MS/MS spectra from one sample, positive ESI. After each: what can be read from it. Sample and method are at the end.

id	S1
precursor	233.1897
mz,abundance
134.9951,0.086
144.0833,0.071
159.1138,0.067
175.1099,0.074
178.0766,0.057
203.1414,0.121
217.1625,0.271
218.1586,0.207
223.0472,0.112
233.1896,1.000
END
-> Composition C16H25O+; not identified further. This scan alone may not settle the call. Elutes at 4.1 min.

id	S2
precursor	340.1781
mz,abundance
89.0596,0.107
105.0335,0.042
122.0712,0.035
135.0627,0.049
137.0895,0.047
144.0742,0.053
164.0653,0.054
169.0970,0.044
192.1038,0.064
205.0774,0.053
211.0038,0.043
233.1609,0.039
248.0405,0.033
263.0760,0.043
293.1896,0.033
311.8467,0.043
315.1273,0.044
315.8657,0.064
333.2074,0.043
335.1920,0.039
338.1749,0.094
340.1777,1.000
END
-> Low-mass fragments fit 169.0970 C8H13N2O2+, 122.0712 C6H8N3+, 89.0596 C4H9O2+. Possible markers: 89.0596 (polyethylene glycol unit). No formula scored well. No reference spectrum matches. Elutes at 2.1 min.

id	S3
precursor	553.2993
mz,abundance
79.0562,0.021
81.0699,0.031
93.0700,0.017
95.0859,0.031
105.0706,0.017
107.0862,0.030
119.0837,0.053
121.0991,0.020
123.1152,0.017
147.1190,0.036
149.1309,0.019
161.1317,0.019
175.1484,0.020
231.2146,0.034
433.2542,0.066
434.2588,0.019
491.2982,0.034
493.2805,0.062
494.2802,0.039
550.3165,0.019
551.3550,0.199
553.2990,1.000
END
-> Neutral losses: C2H4O2 to 493.2805. Low-mass fragments fit 95.0859 C7H11+, 93.0700 C7H9+, 81.0699 C6H9+. No formula scored well. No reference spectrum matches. Elutes at 4.5 min.

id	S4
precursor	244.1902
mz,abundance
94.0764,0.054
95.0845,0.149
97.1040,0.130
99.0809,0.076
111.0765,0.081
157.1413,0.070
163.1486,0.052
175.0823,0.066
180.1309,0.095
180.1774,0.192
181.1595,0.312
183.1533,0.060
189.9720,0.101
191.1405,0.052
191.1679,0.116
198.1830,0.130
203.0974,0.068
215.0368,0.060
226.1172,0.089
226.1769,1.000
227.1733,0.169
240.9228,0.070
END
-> Ion formula probably C13H26NO3+. Elutes at 3.0 min.

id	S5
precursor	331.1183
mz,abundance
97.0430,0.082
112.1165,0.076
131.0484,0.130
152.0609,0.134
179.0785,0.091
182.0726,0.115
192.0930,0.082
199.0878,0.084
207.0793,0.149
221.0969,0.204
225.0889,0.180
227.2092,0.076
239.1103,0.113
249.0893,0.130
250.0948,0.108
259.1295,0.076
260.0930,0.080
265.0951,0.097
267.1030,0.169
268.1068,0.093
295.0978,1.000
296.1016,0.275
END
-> Neutral losses: 2 H2O to 295.0978, CH2O2 + H2O to 267.1030. No formula scored well. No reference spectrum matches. Elutes at 2.7 min.

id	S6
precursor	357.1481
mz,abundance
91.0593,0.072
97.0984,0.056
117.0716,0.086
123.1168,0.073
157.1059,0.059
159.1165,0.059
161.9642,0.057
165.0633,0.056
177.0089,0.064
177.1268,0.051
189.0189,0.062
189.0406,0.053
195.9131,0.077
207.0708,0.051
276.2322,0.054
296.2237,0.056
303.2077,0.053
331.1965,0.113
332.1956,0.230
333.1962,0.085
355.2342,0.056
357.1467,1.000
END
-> Low-mass fragments fit 123.1168 C9H15+. No formula scored well. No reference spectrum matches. Elutes at 3.4 min.

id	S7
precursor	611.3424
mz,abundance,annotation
197.1055,0.122,C10H15NO3+•
210.1116,0.115,C9H14N4O2+•
211.1229,0.259,C14H15N2+
225.1399,0.290,C15H17N2+
271.1426,0.150,C13H21NO5+•
273.1624,0.113,
285.1611,0.235,C17H21N2O2+
301.1545,0.327,C17H21N2O3+
325.1547,0.111,C19H21N2O3+
343.1690,0.519,C24H23O2+
344.1776,0.688,C24H24O2+•
345.1783,0.109,
359.1540,0.171,
374.1657,0.109,
467.2462,0.141,C31H33NO3+•
468.2523,0.823,C28H36O6+•
469.2533,0.372,
593.3345,1.000,C33H45N4O6+ (loss of H2O)
594.3383,0.179,
608.3153,0.117,
609.3686,0.258,
611.3441,0.423,C33H47N4O7+ (precursor)
END
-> C33H47N4O7+; most likely C33H46N4O7 as [M+H]+. No structure assigned. This scan alone may not settle the call. Elutes at 2.7 min.

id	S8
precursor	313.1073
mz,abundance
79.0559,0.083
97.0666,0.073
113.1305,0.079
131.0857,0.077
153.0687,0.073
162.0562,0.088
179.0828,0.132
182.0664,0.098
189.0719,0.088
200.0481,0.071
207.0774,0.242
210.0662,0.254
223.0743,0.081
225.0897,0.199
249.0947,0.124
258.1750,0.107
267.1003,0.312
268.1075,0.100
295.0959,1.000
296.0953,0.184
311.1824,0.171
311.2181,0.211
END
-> Ion formula probably C18H17O5+. Elutes at 2.7 min.

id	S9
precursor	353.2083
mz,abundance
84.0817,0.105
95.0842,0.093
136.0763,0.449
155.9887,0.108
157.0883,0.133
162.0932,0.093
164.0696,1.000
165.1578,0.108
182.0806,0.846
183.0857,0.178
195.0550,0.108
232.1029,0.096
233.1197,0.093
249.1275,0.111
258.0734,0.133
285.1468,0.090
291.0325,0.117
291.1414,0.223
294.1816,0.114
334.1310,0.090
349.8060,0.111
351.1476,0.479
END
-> Ion formula probably C18H29N2O5+. This scan alone may not settle the call. Elutes at 2.6 min.

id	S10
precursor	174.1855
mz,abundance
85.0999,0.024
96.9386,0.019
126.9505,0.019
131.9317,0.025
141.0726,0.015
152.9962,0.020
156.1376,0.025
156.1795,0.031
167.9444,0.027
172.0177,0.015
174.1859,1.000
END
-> Ion formula probably C10H24NO+. This scan alone may not settle the call. Elutes at 2.5 min.

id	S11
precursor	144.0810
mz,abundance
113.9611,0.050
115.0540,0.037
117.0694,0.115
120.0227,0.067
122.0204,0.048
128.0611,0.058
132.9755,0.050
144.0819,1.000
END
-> Ion formula probably C10H10N+. Elutes at 0.6 min.

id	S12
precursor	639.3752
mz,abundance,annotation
152.0677,0.080,C3H10N3O4+
180.1002,0.075,
210.1139,0.079,
211.1243,0.067,C14H15N2+
225.1378,0.069,
269.1278,0.064,
270.1361,0.113,C16H18N2O2+•
271.1459,0.146,
285.1568,0.195,C12H21N4O4+
301.1541,0.131,
329.1483,0.171,C15H23NO7+•
335.2000,0.071,
343.1662,0.271,C19H23N2O4+
344.1717,0.584,C16H26NO7+
345.1765,0.084,
468.2483,0.876,
469.2557,0.211,
591.3183,0.073,C33H43N4O6+ (loss of C2H8O)
593.3339,1.000,C33H45N4O6+ (loss of C2H6O)
594.3359,0.350,
595.3412,0.099,
639.3721,0.210,C35H51N4O7+ (precursor)
END
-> C35H51N4O7+; most likely C35H50N4O7 as [M+H]+. No structure assigned. Elutes at 2.8 min.

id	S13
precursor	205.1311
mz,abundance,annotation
116.0033,0.034,
116.9635,0.046,
125.9930,0.013,
145.9209,0.026,
163.9373,0.014,
171.0306,0.033,
178.1206,0.301,C9H17NNaO+ (loss of HCN)
179.1253,0.028,
180.9936,0.017,
181.9472,0.021,
186.9520,0.046,
196.1342,0.108,
205.1302,1.000,C10H18N2NaO+ (precursor)
END
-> Composition C10H18N2NaO+; not identified further. This scan alone may not settle the call. Elutes at 1.2 min.

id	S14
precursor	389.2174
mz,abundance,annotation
79.0517,0.069,
91.0561,0.041,
93.0713,0.123,
95.0863,0.078,C7H11+
105.0693,0.044,C8H9+
107.0871,0.322,
119.0867,0.040,C9H11+
121.1017,0.108,C9H13+
149.0209,0.033,
149.1327,1.000,C11H17+
150.1362,0.091,
165.0834,0.033,
185.1342,0.035,
189.1637,0.074,C14H21+
199.1098,0.040,
209.1544,0.056,C13H21O2+
215.1378,0.032,
215.1933,0.040,
329.1996,0.068,
355.2675,0.258,
373.2698,0.041,
387.2591,0.047,
END
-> Ion formula probably C19H33O8+. This scan alone may not settle the call. Elutes at 3.5 min.
Structure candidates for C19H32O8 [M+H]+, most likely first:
  Rehmaionoside C, CC(=O)C=CC1(O)C(C)(C)CCCC1(C)OC1OC(CO)C(O)C(O)C1O 10%
  Dihydroroseoside, CC(C=CC1(O)C(C)CC(=O)CC1(C)C)OC1OC(CO)C(O)C(O)C1O 8%
  CC(=O)C=CC1C(C)C(OC2OC(CO)C(O)C(O)C2O)C(O)CC1(C)C 7%
  other 75%

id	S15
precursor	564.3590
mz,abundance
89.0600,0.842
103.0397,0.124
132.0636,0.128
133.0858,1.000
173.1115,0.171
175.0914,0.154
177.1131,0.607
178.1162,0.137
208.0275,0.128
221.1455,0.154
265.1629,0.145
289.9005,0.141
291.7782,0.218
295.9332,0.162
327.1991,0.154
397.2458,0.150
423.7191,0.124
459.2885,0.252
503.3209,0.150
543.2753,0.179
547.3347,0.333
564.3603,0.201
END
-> Likely dodecaethylene glycol, OCCOCCOCCOCCOCCOCCOCCOCCOCCOCCOCCOCCO (C24H50O13, [M+NH4]+). Elutes at 1.2 min.

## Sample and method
Organism or sample type: Homo sapiens
Instrument: maXis
Extract: 90% ethanol
Method: RP C18 LC-MS/MS positive, maXis qTOF
Material: feces (swab extract)
Data set: AMG 500 antibiotics 09222016
